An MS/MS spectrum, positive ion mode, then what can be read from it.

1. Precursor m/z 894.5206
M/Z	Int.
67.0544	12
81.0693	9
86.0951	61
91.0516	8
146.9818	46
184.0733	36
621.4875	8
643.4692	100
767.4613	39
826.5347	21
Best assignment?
Small ions: 81.0693 C6H9+, 67.0544 C5H7+. No confident formula. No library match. RT 1093 s.

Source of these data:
Source: Caenorhabditis elegans
Acquired on: Q Exactive HF
Genotype: cest-33 mutant
Material: spent medium (exo-metabolome)
Method: positive ion mode
Data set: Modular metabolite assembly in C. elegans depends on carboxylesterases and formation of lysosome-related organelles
